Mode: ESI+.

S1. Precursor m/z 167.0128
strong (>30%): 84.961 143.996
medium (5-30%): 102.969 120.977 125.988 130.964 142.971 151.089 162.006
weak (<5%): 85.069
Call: Reads as inorganic or metal-containing ion. Elutes at 27 s.

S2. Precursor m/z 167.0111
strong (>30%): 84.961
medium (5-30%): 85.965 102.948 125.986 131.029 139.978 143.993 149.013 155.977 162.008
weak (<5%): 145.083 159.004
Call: Reads as inorganic or metal-containing ion. Elutes at 62 s.

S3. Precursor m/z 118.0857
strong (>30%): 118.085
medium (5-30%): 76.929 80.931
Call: Composition C5H12NO2+; not identified further. This scan alone may not settle the call. Elutes at 88 s.

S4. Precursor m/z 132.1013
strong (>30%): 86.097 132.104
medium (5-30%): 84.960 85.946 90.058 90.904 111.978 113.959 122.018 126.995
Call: Mass differences fit CH2O2 to 86.097. Small ions: 86.097 C5H12N+. Commonly read as 86.097 (leucine or isoleucine immonium), though other structures fit. Candidate ion formulas, none certain: C6H14NO2+ (29% of fragment height). Elutes at 89 s.

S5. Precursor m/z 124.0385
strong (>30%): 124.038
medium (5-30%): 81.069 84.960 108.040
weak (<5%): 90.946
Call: Composition C6H6NO2+; not identified further. This scan alone may not settle the call. Elutes at 95 s.

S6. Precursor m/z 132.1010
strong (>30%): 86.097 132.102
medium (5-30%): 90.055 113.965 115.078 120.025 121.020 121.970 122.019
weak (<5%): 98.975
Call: [M+H]+ of C6H13NO2; a weak lead is Leucine, CC(C)CC(N)C(=O)O or something close to it. This scan alone may not settle the call. Elutes at 124 s.
Candidates for C6H13NO2 [M+H]+, with the chance of each: Leucine, CC(C)CC(N)C(=O)O 0.56; Isoleucine, CCC(C)C(N)C(=O)O 0.06; none of these 0.38

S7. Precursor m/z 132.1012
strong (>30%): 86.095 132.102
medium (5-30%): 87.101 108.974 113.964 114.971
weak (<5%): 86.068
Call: Mass differences fit CH2O2 to 86.095. [M+H]+ of C6H13NO2; a weak lead is Leucine, CC(C)CC(N)C(=O)O or something close to it. This scan alone may not settle the call. Elutes at 158 s.
Candidates for C6H13NO2 [M+H]+, with the chance of each: Leucine, CC(C)CC(N)C(=O)O 0.57; Isoleucine, CCC(C)C(N)C(=O)O 0.06; none of these 0.37

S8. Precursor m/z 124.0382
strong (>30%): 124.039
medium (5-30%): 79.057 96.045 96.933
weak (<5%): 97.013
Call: Tentative composition C6H6NO2+. Elutes at 159 s.

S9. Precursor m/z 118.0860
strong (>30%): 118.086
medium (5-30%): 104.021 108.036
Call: Tentative composition C5H12NO2+. This scan alone may not settle the call. Elutes at 187 s.

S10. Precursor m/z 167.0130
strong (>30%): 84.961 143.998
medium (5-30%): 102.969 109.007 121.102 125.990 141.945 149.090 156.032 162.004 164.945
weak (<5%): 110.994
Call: Reads as inorganic or metal-containing ion. Elutes at 188 s.

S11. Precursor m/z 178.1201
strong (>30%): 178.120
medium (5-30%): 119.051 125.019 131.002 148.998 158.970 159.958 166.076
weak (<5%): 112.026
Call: Tentative composition C9H17NNaO+. Possibly formed in the source. Elutes at 203 s.

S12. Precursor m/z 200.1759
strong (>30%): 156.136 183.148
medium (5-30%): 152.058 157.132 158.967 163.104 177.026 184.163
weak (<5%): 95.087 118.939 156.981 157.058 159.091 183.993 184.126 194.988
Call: Mass differences fit NH3 to 183.148. Peaks explained: 183.148 C10H19N2O+, 157.132 C8H17N2O+. Tentative composition C10H22N3O+. Elutes at 204 s.

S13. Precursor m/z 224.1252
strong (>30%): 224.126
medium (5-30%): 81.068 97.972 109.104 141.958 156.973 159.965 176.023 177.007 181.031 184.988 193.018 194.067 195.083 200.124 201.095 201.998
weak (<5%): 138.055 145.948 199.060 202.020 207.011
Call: Composition C10H19NNaO3+; not identified further. Another ion of the same compound would help confirm this. Elutes at 215 s.

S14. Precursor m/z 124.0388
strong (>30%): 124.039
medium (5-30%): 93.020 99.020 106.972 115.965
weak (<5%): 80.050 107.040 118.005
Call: Tentative composition C6H6NO2+. Elutes at 225 s.

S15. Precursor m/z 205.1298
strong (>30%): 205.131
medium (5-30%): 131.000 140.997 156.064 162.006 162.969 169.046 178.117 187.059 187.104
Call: Tentative composition C10H18N2NaO+. Another ion of the same compound would help confirm this. Elutes at 233 s.

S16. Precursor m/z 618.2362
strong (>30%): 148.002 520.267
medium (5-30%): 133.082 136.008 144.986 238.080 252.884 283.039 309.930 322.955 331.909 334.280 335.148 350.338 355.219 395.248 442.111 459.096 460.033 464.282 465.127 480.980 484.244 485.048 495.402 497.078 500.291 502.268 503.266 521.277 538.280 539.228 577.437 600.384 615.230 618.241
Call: [M+Na]+ of C26H45NO10S2; a weak lead is 3-Sulfocholyltaurine, CC(CCC(=O)NCCS(=O)(=O)O)C1CCC2C3C(O)CC4CC(OS(=O)(=O)O)CCC4(C)C3CC(O)C12C or something close to it. This scan alone may not settle the call. Elutes at 233 s.
Candidates for C26H45NO10S2 [M+Na]+, with the chance of each: 3-Sulfocholyltaurine, CC(CCC(=O)NCCS(=O)(=O)O)C1CCC2C3C(O)CC4CC(OS(=O)(=O)O)CCC4(C)C3CC(O)C12C 0.12; CC(CCC(=O)NCCS(=O)(=O)O)C1CCC2C3C(OS(=O)(=O)O)CC4CC(O)CCC4(C)C3CC(O)C12C 0.08; none of these 0.80

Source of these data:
Instrument: maXis
Run details: method: reverse phase C18, ESI positive, maXis Impact HD; run type: blank
Dataset: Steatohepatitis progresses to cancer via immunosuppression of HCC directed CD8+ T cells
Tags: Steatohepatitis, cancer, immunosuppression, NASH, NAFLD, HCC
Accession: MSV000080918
